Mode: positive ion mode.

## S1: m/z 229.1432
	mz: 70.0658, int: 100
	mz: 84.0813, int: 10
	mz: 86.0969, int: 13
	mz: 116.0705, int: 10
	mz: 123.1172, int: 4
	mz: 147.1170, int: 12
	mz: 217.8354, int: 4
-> Small ions: 86.0969 C5H12N+, 84.0813 C5H10N+, 70.0658 C4H8N+. Formula: undetermined. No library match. RT = 201 s

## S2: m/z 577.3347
	mz: 70.0658, int: 10 = C4H8N+
	mz: 72.0814, int: 22 = C4H10N+
	mz: 84.0451, int: 2
	mz: 84.0813, int: 4 = C5H10N+
	mz: 86.0968, int: 18 = C5H12N+
	mz: 110.0714, int: 3
	mz: 120.0809, int: 100 = C8H10N+
	mz: 121.0846, int: 6
	mz: 129.0656, int: 4 = C5H9N2O2+
	mz: 132.1016, int: 6 = C6H14NO2+
	mz: 143.1178, int: 37 = C7H15N2O+
	mz: 171.1126, int: 26 = C8H15N2O2+
	mz: 177.1021, int: 21 = C10H13N2O+
	mz: 183.1131, int: 3
	mz: 197.1281, int: 3
	mz: 205.0971, int: 12 = C11H13N2O2+
	mz: 228.1332, int: 3
	mz: 231.1129, int: 5 = C13H15N2O2+
	mz: 242.1498, int: 5 = C11H20N3O3+
	mz: 245.1647, int: 9 = C15H21N2O+
	mz: 256.1283, int: 5
	mz: 271.1757, int: 4
	mz: 273.1591, int: 5
	mz: 276.1342, int: 15 = C14H18N3O3+
	mz: 276.1607, int: 4
	mz: 279.1697, int: 14
	mz: 299.1708, int: 9 = C13H23N4O4+
	mz: 319.1791, int: 3
	mz: 326.0024, int: 3
	mz: 347.1702, int: 7
	mz: 401.2183, int: 4
	mz: 407.2288, int: 6 = C20H31N4O5+
	mz: 418.2450, int: 9 = C21H32N5O4+
	mz: 446.2393, int: 3
	mz: 492.3367, int: 3
	mz: 577.3334, int: 4 = precursor
-> Ion C28H45N6O7+, likely [M+H]+ of C28H44N6O7; structure open. RT = 201 s

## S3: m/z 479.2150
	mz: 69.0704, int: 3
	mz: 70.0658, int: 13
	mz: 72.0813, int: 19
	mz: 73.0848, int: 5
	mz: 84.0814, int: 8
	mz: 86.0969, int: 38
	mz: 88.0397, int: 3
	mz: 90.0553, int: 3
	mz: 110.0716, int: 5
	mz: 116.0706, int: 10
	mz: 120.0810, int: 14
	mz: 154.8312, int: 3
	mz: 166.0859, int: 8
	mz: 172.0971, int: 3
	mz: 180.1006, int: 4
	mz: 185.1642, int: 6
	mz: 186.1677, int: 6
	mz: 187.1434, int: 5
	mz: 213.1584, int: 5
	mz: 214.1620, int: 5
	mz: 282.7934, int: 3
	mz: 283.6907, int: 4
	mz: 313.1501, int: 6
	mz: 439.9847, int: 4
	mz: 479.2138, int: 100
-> Small ions: 172.0971 C8H14NO3+, 120.0810 C8H10N+, 116.0706 C5H10NO2+, 110.0716 C5H8N3+, 90.0553 C3H8NO2+, 88.0397 C3H6NO2+, 86.0969 C5H12N+, 84.0814 C5H10N+, 72.0813 C4H10N+, 70.0658 C4H8N+, 69.0704 C5H9+. Formula: undetermined. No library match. RT = 201 s

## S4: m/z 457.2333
	mz: 70.0658, int: 15 = C4H8N+
	mz: 72.0814, int: 9 = C4H10N+
	mz: 81.0242, int: 4
	mz: 84.0814, int: 14 = C5H10N+
	mz: 86.0969, int: 31 = C5H12N+
	mz: 102.9669, int: 4
	mz: 107.0493, int: 22 = C7H7O+
	mz: 116.0706, int: 8 = C5H10NO2+
	mz: 120.0807, int: 8 = C8H10N+
	mz: 125.1075, int: 17 = C7H13N2+
	mz: 126.0913, int: 45 = C7H12NO+
	mz: 130.0860, int: 12 = C6H12NO2+
	mz: 136.0763, int: 4
	mz: 143.1178, int: 25 = C7H15N2O+
	mz: 144.1020, int: 54 = C7H14NO2+
	mz: 206.1174, int: 100 = C12H16NO2+
	mz: 207.1213, int: 6
	mz: 231.1682, int: 4
	mz: 265.1544, int: 5 = C14H21N2O3+
	mz: 291.1702, int: 34 = C16H23N2O3+
	mz: 292.1531, int: 16
	mz: 309.1808, int: 46 = C16H25N2O4+
	mz: 376.9265, int: 4
-> Best ion formula, uncertain: C25H33N2O6+. RT = 201 s.
Candidates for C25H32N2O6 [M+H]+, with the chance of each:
O=C(O)CCCN(CCCNC(=O)CCc1ccc(O)cc1)C(=O)CCc1ccc(O)cc1 (in silico) (0.12)
something else (0.88)

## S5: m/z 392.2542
	mz: 70.0658, int: 21 = C4H8N+
	mz: 72.0814, int: 8 = C4H10N+
	mz: 81.0915, int: 5
	mz: 84.0813, int: 17 = C5H10N+
	mz: 86.0969, int: 100 = C5H12N+
	mz: 110.0716, int: 4 = C5H8N3+
	mz: 120.0809, int: 19 = C8H10N+
	mz: 140.0694, int: 4
	mz: 149.0231, int: 11 = C8H5O3+
	mz: 199.1797, int: 26
	mz: 227.1748, int: 8 = C12H23N2O2+
	mz: 233.1623, int: 6
	mz: 279.1709, int: 12 = C15H23N2O3+
	mz: 335.1108, int: 5
-> [M+H]+ of C21H33N3O4; a weak lead is Leu-Phe-Ile, CCC(C)C(NC(=O)C(Cc1ccccc1)NC(=O)C(N)CC(C)C)C(=O)O or something close to it. RT = 202 s.
Candidates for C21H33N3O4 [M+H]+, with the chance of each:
Ile-Phe-Ile, CCC(C)C(N)C(=O)NC(Cc1ccccc1)C(=O)NC(C(=O)O)C(C)CC (0.09)
Leu-Phe-Ile, CCC(C)C(NC(=O)C(Cc1ccccc1)NC(=O)C(N)CC(C)C)C(=O)O (0.07)
Leu-Phe-Leu, CC(C)CC(N)C(=O)NC(Cc1ccccc1)C(=O)NC(CC(C)C)C(=O)O (0.05)
Ile-Phe-Leu, CCC(C)C(N)C(=O)NC(Cc1ccccc1)C(=O)NC(CC(C)C)C(=O)O (0.03)
something else (0.76)

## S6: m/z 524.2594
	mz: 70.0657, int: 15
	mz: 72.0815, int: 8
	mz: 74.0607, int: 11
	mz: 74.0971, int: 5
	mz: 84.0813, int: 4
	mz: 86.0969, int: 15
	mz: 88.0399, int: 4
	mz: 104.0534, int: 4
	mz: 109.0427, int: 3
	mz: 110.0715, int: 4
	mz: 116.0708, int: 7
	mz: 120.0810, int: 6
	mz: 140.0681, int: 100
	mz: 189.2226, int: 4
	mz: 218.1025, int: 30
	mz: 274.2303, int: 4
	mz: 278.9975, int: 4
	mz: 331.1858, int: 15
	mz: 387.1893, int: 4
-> Small ions: 120.0810 C8H10N+, 116.0708 C5H10NO2+, 86.0969 C5H12N+, 74.0607 C3H8NO+, 72.0815 C4H10N+, 70.0657 C4H8N+. Formula: undetermined. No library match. RT = 202 s

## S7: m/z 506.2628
	mz: 50.9003, int: 4
	mz: 61.0180, int: 6
	mz: 70.0658, int: 26 = C4H8N+
	mz: 72.0814, int: 8 = C4H10N+
	mz: 84.0814, int: 9 = C5H10N+
	mz: 86.0968, int: 41 = C5H12N+
	mz: 110.0718, int: 6 = C5H8N3+
	mz: 116.0708, int: 12 = C5H10NO2+
	mz: 118.8776, int: 6
	mz: 120.0810, int: 13 = C8H10N+
	mz: 151.8880, int: 6
	mz: 153.0721, int: 6
	mz: 182.0811, int: 11 = C9H12NO3+
	mz: 219.0621, int: 6 = C8H10N3NaO3+•
	mz: 233.1785, int: 6 = C15H23NO+•
	mz: 286.1315, int: 6 = C17H17N3Na+
	mz: 295.1651, int: 18 = C15H23N2O4+
	mz: 337.9733, int: 7
	mz: 386.9426, int: 6
	mz: 415.9422, int: 6
	mz: 506.2627, int: 100 = precursor
-> [M+Na]+ of C27H37N3O5; best candidate, uncertain: CC(=O)NCCCCN(CCCNC(=O)CCc1ccc(O)cc1)C(=O)CCc1ccc(O)cc1. This ion alone may not settle the call. RT = 202 s

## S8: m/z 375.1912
	mz: 63.8828, int: 4
	mz: 70.0297, int: 5 = C3H4NO+
	mz: 70.0657, int: 13 = C4H8N+
	mz: 72.0813, int: 15 = C4H10N+
	mz: 73.0691, int: 5
	mz: 84.0813, int: 46 = C5H10N+
	mz: 86.0970, int: 21 = C5H12N+
	mz: 107.0859, int: 7 = C8H11+
	mz: 116.0716, int: 8 = C5H10NO2+
	mz: 120.0806, int: 9 = C8H10N+
	mz: 121.1014, int: 6 = C9H13+
	mz: 130.0863, int: 16 = C6H12NO2+
	mz: 144.0807, int: 19 = C10H10N+
	mz: 155.1179, int: 10 = C8H15N2O+
	mz: 183.1125, int: 15 = C9H15N2O2+
	mz: 210.1277, int: 72 = C15H16N+
	mz: 212.1071, int: 6 = C14H14NO+
	mz: 236.1070, int: 9
	mz: 273.1595, int: 100 = C16H21N2O2+
	mz: 274.1628, int: 14
	mz: 313.1548, int: 12 = C18H21N2O3+ (C2H6O2 lost)
	mz: 317.1463, int: 7
	mz: 322.2750, int: 8
	mz: 326.3256, int: 6
	mz: 331.1654, int: 30 = C18H23N2O4+ (C2H4O lost)
	mz: 339.3010, int: 12
	mz: 357.3130, int: 8
	mz: 360.2355, int: 7
-> Best ion formula, uncertain: C20H27N2O5+. RT = 202 s

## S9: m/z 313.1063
	mz: 107.0494, int: 26 = C7H7O+
	mz: 145.0646, int: 3
	mz: 173.0595, int: 4
	mz: 207.0802, int: 3
	mz: 211.0749, int: 3
	mz: 221.0960, int: 11 = C16H13O+ (C2H4O4 lost)
	mz: 225.0907, int: 18 = C15H13O2+ (C3H4O3 lost)
	mz: 231.0800, int: 6 = C17H11O+ (CH6O4 lost)
	mz: 239.1063, int: 3
	mz: 249.0907, int: 26 = C17H13O2+ (CH2O2 + H2O lost)
	mz: 250.0941, int: 2
	mz: 253.0856, int: 33 = C16H13O3+ (C2H4O2 lost)
	mz: 254.0892, int: 3
	mz: 259.0750, int: 4
	mz: 267.1012, int: 38 = C17H15O3+ (CH2O2 lost)
	mz: 268.1042, int: 3
	mz: 271.0962, int: 3
	mz: 277.0856, int: 28 = C18H13O3+ (2 H2O lost)
	mz: 278.0886, int: 3
	mz: 295.0961, int: 100 = C18H15O4+ (H2O lost)
	mz: 296.0997, int: 11
	mz: 313.1065, int: 43 = precursor
-> Ion C18H17O5+, likely [M+H]+ of C18H16O5; structure open. RT = 204 s

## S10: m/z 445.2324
	mz: 70.0658, int: 11 = C4H8N+
	mz: 72.0814, int: 59 = C4H10N+
	mz: 74.0606, int: 2
	mz: 84.0813, int: 6 = C5H10N+
	mz: 86.0970, int: 15 = C5H12N+
	mz: 114.0915, int: 2
	mz: 116.0706, int: 3
	mz: 120.0808, int: 8 = C8H10N+
	mz: 137.0596, int: 50 = C8H9O2+
	mz: 140.0702, int: 2
	mz: 152.0694, int: 2
	mz: 166.1649, int: 2
	mz: 179.0699, int: 16 = C10H11O3+
	mz: 185.0919, int: 2
	mz: 201.1232, int: 3
	mz: 226.1224, int: 3
	mz: 249.1597, int: 6 = C14H21N2O2+
	mz: 250.1435, int: 100 = C14H20NO3+
	mz: 251.1466, int: 7
	mz: 253.1538, int: 6
	mz: 267.1700, int: 84 = C14H23N2O3+
	mz: 268.1730, int: 6
	mz: 301.1538, int: 5 = C17H21N2O3+
	mz: 445.2314, int: 24 = precursor
-> [M+H]+ of C24H32N2O6; best candidate, uncertain: JBIR-94, COc1cc(CCC(=O)NCCCCNC(=O)CCc2ccc(O)c(OC)c2)ccc1O. Class: Phenols. RT = 204 s.
Candidates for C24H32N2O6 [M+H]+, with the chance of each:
JBIR-94, COc1cc(CCC(=O)NCCCCNC(=O)CCc2ccc(O)c(OC)c2)ccc1O (0.68)
something else (0.32)

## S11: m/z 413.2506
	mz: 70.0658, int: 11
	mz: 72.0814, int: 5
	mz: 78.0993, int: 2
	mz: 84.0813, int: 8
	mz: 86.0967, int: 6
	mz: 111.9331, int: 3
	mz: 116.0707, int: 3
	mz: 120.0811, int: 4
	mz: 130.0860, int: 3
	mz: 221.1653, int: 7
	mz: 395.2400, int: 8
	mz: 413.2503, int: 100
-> Losses from the precursor: H2O to 395.2400. Small ions: 120.0811 C8H10N+, 116.0707 C5H10NO2+, 86.0967 C5H12N+, 84.0813 C5H10N+, 72.0814 C4H10N+, 70.0658 C4H8N+. Formula: undetermined. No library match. RT = 205 s

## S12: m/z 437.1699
	mz: 70.0659, int: 11 = C4H8N+
	mz: 72.0814, int: 77 = C4H10N+
	mz: 73.0850, int: 3
	mz: 84.0815, int: 9 = C5H10N+
	mz: 86.0970, int: 14 = C5H12N+
	mz: 89.0605, int: 3
	mz: 92.8566, int: 3
	mz: 95.0863, int: 4 = C7H11+
	mz: 109.1011, int: 3
	mz: 110.0717, int: 3
	mz: 116.0713, int: 4
	mz: 120.0815, int: 4 = C8H10N+
	mz: 135.1167, int: 4
	mz: 147.1169, int: 3
	mz: 159.1172, int: 3
	mz: 160.0776, int: 3
	mz: 161.1326, int: 5 = C12H17+
	mz: 175.9087, int: 3
	mz: 205.1235, int: 3
	mz: 218.7960, int: 3
	mz: 348.0857, int: 3
	mz: 349.0747, int: 8
	mz: 355.2645, int: 6
	mz: 366.0990, int: 10 = C20H16NO6+ (C4H9N lost)
	mz: 378.0967, int: 100 = C21H16NO6+ (C3H9N lost)
	mz: 379.1036, int: 12
	mz: 420.1437, int: 90 = C24H22NO6+ (NH3 lost)
	mz: 421.1492, int: 10
-> Best ion formula, uncertain: C24H25N2O6+. RT = 206 s

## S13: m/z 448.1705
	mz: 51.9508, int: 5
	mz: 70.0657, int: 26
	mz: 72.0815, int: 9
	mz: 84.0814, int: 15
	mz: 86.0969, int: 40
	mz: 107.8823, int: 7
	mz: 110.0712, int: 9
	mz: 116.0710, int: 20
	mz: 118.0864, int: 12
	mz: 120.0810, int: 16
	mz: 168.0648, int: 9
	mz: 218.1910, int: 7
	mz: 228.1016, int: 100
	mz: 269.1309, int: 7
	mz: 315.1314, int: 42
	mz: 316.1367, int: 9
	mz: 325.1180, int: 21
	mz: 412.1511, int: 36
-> Losses from the precursor: 2 H2O to 412.1511. Tentative formulas, best first: C21H26N3O8+ 0.79. Top candidate: [M+H]+ of C21H25N3O8. Under C21H26N3O8+: fragments: 412.1511 C21H22N3O6+, 325.1180 C18H17N2O4+, 228.1016 C14H14NO2+, 120.0810 C8H10N+, 118.0864 C5H12NO2+, 116.0710 C5H10NO2+, 110.0712 C5H8N3+, 86.0969 C5H12N+, 84.0814 C5H10N+, 72.0815 C4H10N+, 70.0657 C4H8N+. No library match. RT = 206 s

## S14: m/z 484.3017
	mz: 70.0658, int: 19 = C4H8N+
	mz: 72.0814, int: 9 = C4H10N+
	mz: 84.0815, int: 14 = C5H10N+
	mz: 86.0970, int: 21 = C5H12N+
	mz: 95.0609, int: 9 = C5H7N2+
	mz: 110.0714, int: 57 = C5H8N3+
	mz: 112.0868, int: 5 = C5H10N3+
	mz: 116.0706, int: 6 = C5H10NO2+
	mz: 120.0809, int: 15 = C8H10N+
	mz: 121.0850, int: 6
	mz: 156.0768, int: 22 = C6H10N3O2+
	mz: 438.2934, int: 16
	mz: 484.3008, int: 100 = precursor
-> Ion C24H42N3O7+, likely [M+H]+ of C24H41N3O7; structure open. This scan alone may not settle the call. RT = 207 s

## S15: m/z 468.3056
	mz: 70.0659, int: 14 = C4H8N+
	mz: 72.0815, int: 9 = C4H10N+
	mz: 84.0126, int: 5
	mz: 84.0813, int: 14 = C5H10N+
	mz: 86.0969, int: 16 = C5H12N+
	mz: 110.0715, int: 75 = C5H8N3+
	mz: 116.0706, int: 6 = C5H10NO2+
	mz: 120.0811, int: 9 = C8H10N+
	mz: 156.0767, int: 100 = C6H10N3O2+
	mz: 249.1586, int: 5
	mz: 329.3450, int: 5
	mz: 350.2065, int: 5 = C18H28N3O4+
	mz: 449.7702, int: 5
	mz: 468.3076, int: 35 = precursor
-> Ion C24H42N3O6+, likely [M+H]+ of C24H41N3O6; structure open. This scan alone may not settle the call. RT = 207 s

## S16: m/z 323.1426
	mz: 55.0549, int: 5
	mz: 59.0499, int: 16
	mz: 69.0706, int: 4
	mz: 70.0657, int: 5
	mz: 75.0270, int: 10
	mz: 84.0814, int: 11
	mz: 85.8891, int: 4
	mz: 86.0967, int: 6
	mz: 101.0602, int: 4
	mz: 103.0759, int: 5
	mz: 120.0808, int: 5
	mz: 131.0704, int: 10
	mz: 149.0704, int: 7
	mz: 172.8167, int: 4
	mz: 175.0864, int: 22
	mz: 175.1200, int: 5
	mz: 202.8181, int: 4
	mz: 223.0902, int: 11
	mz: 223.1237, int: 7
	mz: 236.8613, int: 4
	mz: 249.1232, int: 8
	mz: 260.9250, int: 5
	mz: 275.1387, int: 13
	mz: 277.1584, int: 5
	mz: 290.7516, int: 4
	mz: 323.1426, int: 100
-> Small ions: 131.0704 C6H11O3+, 120.0808 C8H10N+, 103.0759 C5H11O2+, 101.0602 C5H9O2+, 86.0967 C5H12N+, 84.0814 C5H10N+, 70.0657 C4H8N+, 69.0706 C5H9+, 59.0499 C3H7O+, 55.0549 C4H7+. Tentative formulas, best first: C16H23N2O3S+ 0.11. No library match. RT = 208 s

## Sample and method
Organism or sample type: Rattus norvegicus
MS platform: Q Exactive
Study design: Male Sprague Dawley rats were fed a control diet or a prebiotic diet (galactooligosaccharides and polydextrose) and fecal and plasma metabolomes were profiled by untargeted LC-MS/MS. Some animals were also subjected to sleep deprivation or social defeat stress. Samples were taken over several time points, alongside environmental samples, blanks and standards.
Sample metadata: method: C18 reverse phase, positive mode, Q Exactive; latitude and longitude as deposited: 42.06 N, 87.67 W; treatment: control diet; material: feces; strain: Sprague Dawley; time: time point 1; extract: methanol-water methanol-water (1:1)
Project: ONR Primary - Stool and Plasma
